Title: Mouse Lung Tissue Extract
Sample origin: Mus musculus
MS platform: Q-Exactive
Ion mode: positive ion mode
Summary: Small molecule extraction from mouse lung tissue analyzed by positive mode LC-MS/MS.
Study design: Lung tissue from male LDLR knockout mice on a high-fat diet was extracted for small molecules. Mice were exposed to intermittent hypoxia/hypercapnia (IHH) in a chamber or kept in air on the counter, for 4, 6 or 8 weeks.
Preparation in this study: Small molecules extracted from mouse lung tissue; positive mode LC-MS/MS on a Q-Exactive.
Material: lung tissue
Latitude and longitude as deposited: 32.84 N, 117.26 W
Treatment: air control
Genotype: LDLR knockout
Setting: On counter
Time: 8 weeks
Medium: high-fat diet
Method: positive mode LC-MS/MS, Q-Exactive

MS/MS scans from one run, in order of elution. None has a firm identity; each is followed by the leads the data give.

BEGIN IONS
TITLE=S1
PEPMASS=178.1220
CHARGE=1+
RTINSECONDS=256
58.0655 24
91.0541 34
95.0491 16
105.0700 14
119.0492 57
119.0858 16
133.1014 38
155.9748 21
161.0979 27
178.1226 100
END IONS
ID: Ion C11H16NO+, likely [M+H]+ of C11H15NO; structure open.

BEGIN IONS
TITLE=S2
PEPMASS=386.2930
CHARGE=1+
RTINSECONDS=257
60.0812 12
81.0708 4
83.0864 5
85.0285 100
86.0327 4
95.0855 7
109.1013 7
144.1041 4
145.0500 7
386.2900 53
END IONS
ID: Best ion formula, uncertain: C21H40NO5+.

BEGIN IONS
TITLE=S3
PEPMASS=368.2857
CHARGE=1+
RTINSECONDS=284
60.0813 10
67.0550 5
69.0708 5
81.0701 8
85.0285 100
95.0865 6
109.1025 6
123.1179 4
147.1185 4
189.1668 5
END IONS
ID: Small ions: 109.1025 C8H13+, 95.0865 C7H11+, 85.0285 C4H5O2+, 81.0701 C6H9+, 67.0550 C5H7+, 60.0813 C3H10N+. Possible markers: 85.0285 (the acylcarnitine marker).

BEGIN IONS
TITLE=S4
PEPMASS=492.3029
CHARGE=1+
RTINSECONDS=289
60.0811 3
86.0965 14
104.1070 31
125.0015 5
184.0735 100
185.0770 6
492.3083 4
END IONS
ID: Small ions: 104.1070 C5H14NO+, 86.0965 C5H12N+. Possible markers: 104.1070 (choline).

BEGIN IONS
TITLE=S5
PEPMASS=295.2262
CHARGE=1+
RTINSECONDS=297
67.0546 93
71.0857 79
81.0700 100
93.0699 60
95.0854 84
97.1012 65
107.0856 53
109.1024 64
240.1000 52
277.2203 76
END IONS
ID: Small ions: 109.1024 C8H13+, 107.0856 C8H11+, 97.1012 C7H13+, 95.0854 C7H11+, 93.0699 C7H9+, 81.0700 C6H9+, 71.0857 C5H11+, 67.0546 C5H7+.

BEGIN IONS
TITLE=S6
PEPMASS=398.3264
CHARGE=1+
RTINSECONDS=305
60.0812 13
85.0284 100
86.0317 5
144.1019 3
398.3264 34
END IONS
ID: Best ion formula, uncertain: C23H44NO4+.

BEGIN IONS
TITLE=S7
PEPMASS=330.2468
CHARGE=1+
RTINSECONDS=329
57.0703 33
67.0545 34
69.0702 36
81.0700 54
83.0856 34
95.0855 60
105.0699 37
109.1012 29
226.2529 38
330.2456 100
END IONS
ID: Formula candidates: C18H36NO2S+ (score 0.68, explains 100%). The first would be C18H35NO2S as [M+H]+. Small ions: 109.1012 C8H13+, 105.0699 C8H9+, 95.0855 C7H11+, 83.0856 C6H11+, 81.0700 C6H9+, 69.0702 C5H9+, 67.0545 C5H7+, 57.0703 C4H9+.

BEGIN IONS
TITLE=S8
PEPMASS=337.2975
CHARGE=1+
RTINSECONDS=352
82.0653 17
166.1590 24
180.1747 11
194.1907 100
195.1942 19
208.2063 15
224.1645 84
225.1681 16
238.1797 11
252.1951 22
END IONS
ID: Small ions: 166.1590 C11H20N+, 82.0653 C5H8N+.
